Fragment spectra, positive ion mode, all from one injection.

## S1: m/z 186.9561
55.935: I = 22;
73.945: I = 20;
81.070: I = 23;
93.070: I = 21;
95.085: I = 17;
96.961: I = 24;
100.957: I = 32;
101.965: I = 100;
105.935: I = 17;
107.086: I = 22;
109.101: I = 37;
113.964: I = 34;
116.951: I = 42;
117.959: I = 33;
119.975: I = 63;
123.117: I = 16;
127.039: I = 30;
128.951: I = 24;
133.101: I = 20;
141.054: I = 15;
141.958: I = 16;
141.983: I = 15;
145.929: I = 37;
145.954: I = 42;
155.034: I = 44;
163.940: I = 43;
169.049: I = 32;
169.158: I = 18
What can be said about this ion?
Reads as inorganic or metal-containing ion. (p = 0.80). Observed at 3.9 min.

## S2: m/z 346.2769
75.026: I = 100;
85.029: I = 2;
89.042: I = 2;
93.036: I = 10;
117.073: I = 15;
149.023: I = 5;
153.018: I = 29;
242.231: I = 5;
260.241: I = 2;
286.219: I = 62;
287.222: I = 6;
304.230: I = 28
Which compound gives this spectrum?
Ranked ion formulas (unconfirmed): C19H40NO2S+ (65% of fragment height). Losses from the precursor: C3H6 to 304.230. Observed at 4.0 min.

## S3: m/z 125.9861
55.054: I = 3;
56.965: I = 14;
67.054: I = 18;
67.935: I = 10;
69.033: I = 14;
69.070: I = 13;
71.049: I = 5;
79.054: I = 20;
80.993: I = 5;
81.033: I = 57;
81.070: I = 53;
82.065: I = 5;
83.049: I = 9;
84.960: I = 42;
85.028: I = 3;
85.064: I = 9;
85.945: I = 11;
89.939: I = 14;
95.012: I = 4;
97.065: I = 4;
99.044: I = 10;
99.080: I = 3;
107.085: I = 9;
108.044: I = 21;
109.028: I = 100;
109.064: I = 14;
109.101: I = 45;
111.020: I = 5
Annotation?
No confident match or formula. Observed at 3.9 min.

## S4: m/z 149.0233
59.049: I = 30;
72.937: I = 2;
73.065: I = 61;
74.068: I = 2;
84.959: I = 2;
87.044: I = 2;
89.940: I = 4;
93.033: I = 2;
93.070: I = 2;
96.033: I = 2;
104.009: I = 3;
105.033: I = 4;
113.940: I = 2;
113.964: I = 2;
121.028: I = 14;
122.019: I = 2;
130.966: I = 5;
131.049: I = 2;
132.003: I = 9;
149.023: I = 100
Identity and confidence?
Tentative composition C8H5O3+. Possibly formed in the source. Observed at 4.1 min.

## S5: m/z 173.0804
57.034: I = 19 "C3H5O+";
59.013: I = 6 "C2H3O2+";
59.049: I = 11 "C3H7O+";
68.997: I = 12 "C3HO2+";
69.033: I = 4 "C4H5O+";
78.997: I = 19;
85.028: I = 4 "C4H5O2+ (C4H8O2 lost)";
87.043: I = 4;
94.965: I = 4;
97.028: I = 6 "C5H5O2+ (C3H8O2 lost)";
101.023: I = 100 "C4H5O3+ (C4H8O lost)";
106.992: I = 30;
111.007: I = 5 "C5H3O3+ (C3H10O lost)";
111.044: I = 6 "C6H7O2+ (C2H6O2 lost)";
111.080: I = 3;
113.963: I = 4;
115.007: I = 3;
115.039: I = 15 "C5H7O3+ (C3H6O lost)";
115.075: I = 4 "C6H11O2+ (C2H2O2 lost)";
115.939: I = 4;
119.034: I = 15 "C4H7O4+ (C4H6 lost)";
120.081: I = 5;
126.955: I = 4;
131.085: I = 4;
139.075: I = 5;
143.034: I = 84 "C6H7O4+ (C2H6 lost)";
147.044: I = 21;
158.002: I = 19
What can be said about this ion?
Tentative composition C8H13O4+. (p = 0.65). Observed at 3.9 min.

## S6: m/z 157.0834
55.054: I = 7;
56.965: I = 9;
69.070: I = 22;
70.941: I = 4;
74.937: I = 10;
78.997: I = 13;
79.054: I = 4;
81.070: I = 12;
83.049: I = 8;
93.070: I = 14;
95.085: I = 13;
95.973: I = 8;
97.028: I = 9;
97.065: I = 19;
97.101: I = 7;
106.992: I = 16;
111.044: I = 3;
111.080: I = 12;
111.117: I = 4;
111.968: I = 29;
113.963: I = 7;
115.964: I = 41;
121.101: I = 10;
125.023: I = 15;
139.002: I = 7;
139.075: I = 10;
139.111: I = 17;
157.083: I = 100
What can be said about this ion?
The ion is C6H14NaO3+. Another ion of the same compound would help confirm this. Observed at 4.0 min.

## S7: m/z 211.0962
57.034: I = 3;
59.049: I = 100 "C3H7O+";
60.052: I = 4;
81.033: I = 2;
81.070: I = 2;
89.059: I = 3;
91.054: I = 3;
93.070: I = 2;
95.050: I = 2;
95.085: I = 4 "C7H11+";
99.044: I = 2;
105.033: I = 29 "C7H5O+";
107.085: I = 3;
113.963: I = 2;
117.091: I = 9;
135.117: I = 3;
137.060: I = 3;
149.059: I = 54 "C9H9O2+ (C2H6O2 lost)";
150.063: I = 2;
153.020: I = 2;
165.055: I = 2;
167.070: I = 94 "C9H11O3+ (C2H4O lost)";
168.074: I = 2;
169.050: I = 3;
175.148: I = 4;
181.049: I = 3;
181.085: I = 3;
193.050: I = 4
Which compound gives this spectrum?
C11H15O4+; most likely C11H14O4 as [M+H]+. No structure assigned. (p = 0.81). Observed at 4.1 min.

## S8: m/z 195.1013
59.049: I = 11 "C3H7O+";
75.044: I = 9 "C3H7O2+";
81.033: I = 100 "C5H5O+";
85.945: I = 9;
89.060: I = 29;
95.085: I = 12 "C7H11+";
107.049: I = 11 "C7H7O+ (C4H8O2 lost)";
107.085: I = 7 "C8H11+ (C3H4O3 lost)";
108.961: I = 8;
109.028: I = 28 "C6H5O2+ (C5H10O lost)";
109.958: I = 18;
113.940: I = 18;
113.964: I = 15;
121.065: I = 8 "C8H9O+ (C3H6O2 lost)";
121.101: I = 12 "C9H13+ (C2H2O3 lost)";
126.972: I = 12;
133.086: I = 9;
135.044: I = 16 "C8H7O2+ (C3H8O lost)";
143.036: I = 9;
149.060: I = 13 "C9H9O2+ (C2H6O lost)";
153.948: I = 8;
154.967: I = 15;
163.039: I = 25;
163.075: I = 71 "C10H11O2+ (CH4O lost)";
177.054: I = 10;
177.091: I = 42 "C11H13O2+ (H2O lost)";
177.164: I = 37;
195.101: I = 8 "C11H15O3+ precursor"
Annotation?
C11H15O3+; most likely C11H14O3 as [M+H]+. No structure assigned. (p = 0.89). Observed at 4.0 min.

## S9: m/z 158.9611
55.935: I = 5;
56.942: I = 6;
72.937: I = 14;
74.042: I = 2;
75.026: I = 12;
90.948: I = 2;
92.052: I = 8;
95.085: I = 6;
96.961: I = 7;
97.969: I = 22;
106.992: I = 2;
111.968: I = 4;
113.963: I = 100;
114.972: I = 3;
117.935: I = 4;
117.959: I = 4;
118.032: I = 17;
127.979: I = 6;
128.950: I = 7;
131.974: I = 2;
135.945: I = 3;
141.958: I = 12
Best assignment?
Reads as inorganic or metal-containing ion. (p = 0.80). Observed at 4.0 min.

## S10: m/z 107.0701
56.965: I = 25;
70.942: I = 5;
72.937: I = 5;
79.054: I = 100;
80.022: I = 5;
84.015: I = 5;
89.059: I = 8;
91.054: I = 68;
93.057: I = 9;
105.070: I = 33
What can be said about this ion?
The ion is C4H11O3+. Much of the strong signal is not assigned to this ion. Observed at 4.0 min.

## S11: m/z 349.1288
69.034: I = 3;
75.026: I = 3;
77.023: I = 2;
81.033: I = 4;
97.028: I = 4 "C5H5O2+";
127.039: I = 3;
151.076: I = 4 "C9H11O2+";
153.018: I = 100 "C7H5O4+";
154.021: I = 3;
167.070: I = 24 "C9H11O3+";
171.029: I = 11 "C7H7O5+";
181.050: I = 4 "C9H9O4+";
223.945: I = 2;
238.169: I = 3;
244.974: I = 3;
297.060: I = 11
What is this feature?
C18H21O7+; most likely C18H20O7 as [M+H]+. No structure assigned. (p = 0.71). Observed at 3.9 min.

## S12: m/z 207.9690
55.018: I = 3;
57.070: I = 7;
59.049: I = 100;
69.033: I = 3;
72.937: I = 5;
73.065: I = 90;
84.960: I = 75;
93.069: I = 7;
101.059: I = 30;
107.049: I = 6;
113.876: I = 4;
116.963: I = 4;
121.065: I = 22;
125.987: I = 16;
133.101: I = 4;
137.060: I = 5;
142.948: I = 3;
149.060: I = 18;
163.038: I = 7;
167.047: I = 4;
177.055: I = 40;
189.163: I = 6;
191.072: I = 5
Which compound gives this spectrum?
No confident match or formula. Observed at 3.9 min.

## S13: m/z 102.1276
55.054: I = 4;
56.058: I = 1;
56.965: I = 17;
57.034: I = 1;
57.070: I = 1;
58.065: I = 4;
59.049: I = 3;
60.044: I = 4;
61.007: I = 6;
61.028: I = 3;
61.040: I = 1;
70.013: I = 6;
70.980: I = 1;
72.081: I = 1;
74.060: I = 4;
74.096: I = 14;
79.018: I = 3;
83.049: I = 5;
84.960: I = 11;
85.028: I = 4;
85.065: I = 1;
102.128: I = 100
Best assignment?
The ion is C6H16N+. Observed at 4.1 min.

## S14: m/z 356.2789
102.113: I = 2;
109.028: I = 3;
118.077: I = 20 "C9H10+•";
127.039: I = 3;
133.101: I = 2;
153.018: I = 55;
159.117: I = 5 "C12H15+";
160.124: I = 5;
161.096: I = 100 "C11H13O+";
162.099: I = 5;
175.112: I = 2;
176.119: I = 38 "C12H16O+•";
177.091: I = 45 "C11H13O2+";
191.068: I = 3;
212.178: I = 2;
225.909: I = 2;
249.185: I = 95;
250.189: I = 5
Annotation?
Tentatively 1,4-bis(2-tert-butylperoxypropan-2-yl)benzene, CC(C)(C)OOC(C)(C)c1ccc(C(C)(C)OOC(C)(C)C)cc1 (C20H34O4, [M+NH4]+). (p = 0.55). Observed at 3.9 min.
Candidates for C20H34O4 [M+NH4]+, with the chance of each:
1,4-bis(2-tert-butylperoxypropan-2-yl)benzene, CC(C)(C)OOC(C)(C)c1ccc(C(C)(C)OOC(C)(C)C)cc1 (0.55)
none of these (0.45)

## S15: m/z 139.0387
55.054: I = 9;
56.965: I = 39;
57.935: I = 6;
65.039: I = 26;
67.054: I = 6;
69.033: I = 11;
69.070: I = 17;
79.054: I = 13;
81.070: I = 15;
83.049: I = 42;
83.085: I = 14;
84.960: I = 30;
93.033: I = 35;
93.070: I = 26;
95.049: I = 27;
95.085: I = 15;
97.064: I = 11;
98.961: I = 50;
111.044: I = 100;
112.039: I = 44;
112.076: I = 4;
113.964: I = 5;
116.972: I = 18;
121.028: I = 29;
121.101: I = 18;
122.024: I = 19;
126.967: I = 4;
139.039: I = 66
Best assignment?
C7H7O3+; most likely C7H6O3 as [M+H]+. No structure assigned. Observed at 3.9 min.

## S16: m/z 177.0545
55.935: I = 4;
75.026: I = 5;
89.940: I = 2;
96.961: I = 16;
97.969: I = 2;
107.951: I = 4;
113.964: I = 8;
114.972: I = 4;
117.935: I = 7;
118.032: I = 7;
128.951: I = 14;
131.086: I = 2;
135.945: I = 6;
141.959: I = 4;
149.023: I = 100 "C8H5O3+ (C2H4 lost)";
150.027: I = 6;
158.961: I = 2;
159.080: I = 3;
159.946: I = 4;
177.054: I = 2 "C10H9O3+ precursor"
Annotation?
Likely Monoethyl phthalate, CCOC(=O)c1ccccc1C(=O)O or a close isomer (C10H10O4, [M+H-H2O]+). (p = 0.78). Observed at 4.0 min.
Candidates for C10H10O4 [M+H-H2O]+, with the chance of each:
Monoethyl phthalate, CCOC(=O)c1ccccc1C(=O)O (0.26)
none of these (0.74)

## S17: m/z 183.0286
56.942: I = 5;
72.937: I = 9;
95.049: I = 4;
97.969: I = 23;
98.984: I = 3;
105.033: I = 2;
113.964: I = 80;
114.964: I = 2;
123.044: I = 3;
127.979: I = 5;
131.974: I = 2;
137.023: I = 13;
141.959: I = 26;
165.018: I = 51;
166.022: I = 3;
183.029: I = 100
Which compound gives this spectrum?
Tentative composition C8H7O5+. Observed at 3.9 min.

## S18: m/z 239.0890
57.903: I = 3;
59.049: I = 27 "C3H7O+";
63.051: I = 3;
81.070: I = 5 "C6H9+";
89.059: I = 5 "C4H9O2+";
91.054: I = 12 "C7H7+";
105.033: I = 100 "C7H5O+";
106.036: I = 3;
114.055: I = 5;
119.086: I = 3;
123.043: I = 3;
142.050: I = 5;
147.043: I = 4 "C9H7O2+ (CH9NaO3 lost)";
149.022: I = 3;
149.059: I = 6 "C9H9O2+ (CH7NaO3 lost)";
150.970: I = 6;
153.018: I = 14;
158.962: I = 3;
163.075: I = 83 "C10H11O2+ (H5NaO3 lost)";
193.049: I = 4;
221.044: I = 6;
239.089: I = 22 "C10H16NaO5+ precursor"
What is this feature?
Tentatively Lactone G (AA-DEG), O=C1CCCCC(=O)OCCOCCO1 (C10H16O5, [M+Na]+). Another ion of the same compound would help confirm this. (p = 0.58). Observed at 4.0 min.

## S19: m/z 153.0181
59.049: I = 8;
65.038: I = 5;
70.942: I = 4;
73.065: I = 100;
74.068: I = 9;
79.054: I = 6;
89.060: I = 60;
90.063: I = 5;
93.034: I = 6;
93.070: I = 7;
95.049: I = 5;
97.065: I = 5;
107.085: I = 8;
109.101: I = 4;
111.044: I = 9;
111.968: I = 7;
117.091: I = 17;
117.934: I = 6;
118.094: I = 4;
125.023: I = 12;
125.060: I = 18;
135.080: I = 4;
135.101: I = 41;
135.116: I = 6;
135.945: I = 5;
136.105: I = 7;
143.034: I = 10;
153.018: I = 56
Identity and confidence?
Tentative composition C7H5O4+. Much of the strong signal is not assigned to this ion. Observed at 4.0 min.

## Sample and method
Organisms in the study include: Aspergillaceae sp., Meruliaceae sp.
Acquired on: Q Exactive Plus
Extract: 50/50 methanol/water
Material: unwetted wood shavings
Project: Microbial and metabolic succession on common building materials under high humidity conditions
